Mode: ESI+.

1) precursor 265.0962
(113.0604,7%)
(167.0584,10%) (C11H7N2+ (loss of C5H6O2))
(185.0711,10%) (C11H9N2O+ (loss of C5H4O))
(206.0832,95%)
(207.0882,27%)
(208.0920,5%)
(219.0898,25%) (C15H11N2+ (loss of CH2O2))
(220.0978,5%)
(235.0856,11%) (C15H11N2O+ (loss of CH2O))
(247.0849,37%) (C16H11N2O+ (loss of H2O))
(248.0903,9%)
(265.0962,100%) (precursor)
[M+H]+ of C16H12N2O2, probably Perlolyrine, OCc1ccc(-c2nccc3c2[nH]c2ccccc23)o1. RT 238 s.
Structure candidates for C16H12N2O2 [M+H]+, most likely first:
  Perlolyrine, OCc1ccc(-c2nccc3c2[nH]c2ccccc23)o1 (74%)
  none of these (26%)

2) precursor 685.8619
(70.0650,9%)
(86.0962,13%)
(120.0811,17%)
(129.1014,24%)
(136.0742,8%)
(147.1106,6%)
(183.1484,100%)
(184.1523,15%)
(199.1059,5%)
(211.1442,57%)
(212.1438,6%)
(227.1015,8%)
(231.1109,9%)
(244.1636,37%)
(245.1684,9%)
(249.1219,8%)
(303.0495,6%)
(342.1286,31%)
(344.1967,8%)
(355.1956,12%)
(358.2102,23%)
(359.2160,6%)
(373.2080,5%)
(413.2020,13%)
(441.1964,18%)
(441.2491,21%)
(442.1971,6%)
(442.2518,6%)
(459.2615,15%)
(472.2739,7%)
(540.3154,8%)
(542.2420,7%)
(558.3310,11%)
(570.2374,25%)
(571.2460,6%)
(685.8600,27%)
Small ions: 147.1106 C6H15N2O2+, 120.0811 C8H10N+, 86.0962 C5H12N+, 70.0650 C4H8N+. RT 243 s.

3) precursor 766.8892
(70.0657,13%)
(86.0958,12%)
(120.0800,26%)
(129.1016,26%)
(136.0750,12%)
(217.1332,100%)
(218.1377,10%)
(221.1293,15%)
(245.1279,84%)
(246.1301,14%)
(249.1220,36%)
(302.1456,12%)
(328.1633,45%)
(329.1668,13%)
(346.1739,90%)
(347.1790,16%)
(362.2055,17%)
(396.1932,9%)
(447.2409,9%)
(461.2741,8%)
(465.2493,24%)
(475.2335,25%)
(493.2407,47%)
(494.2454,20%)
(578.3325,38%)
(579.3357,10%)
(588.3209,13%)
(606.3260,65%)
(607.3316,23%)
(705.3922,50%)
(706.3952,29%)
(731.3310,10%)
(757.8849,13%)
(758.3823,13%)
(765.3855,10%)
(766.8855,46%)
Small ions: 86.0958 C5H12N+, 70.0657 C4H8N+. RT 254 s.

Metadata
Source given for the study: food metagenome
Instrument: maXis
Sample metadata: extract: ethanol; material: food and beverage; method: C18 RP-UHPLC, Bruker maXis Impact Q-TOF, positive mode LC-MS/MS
Title: Global Foodomics dataset 3500
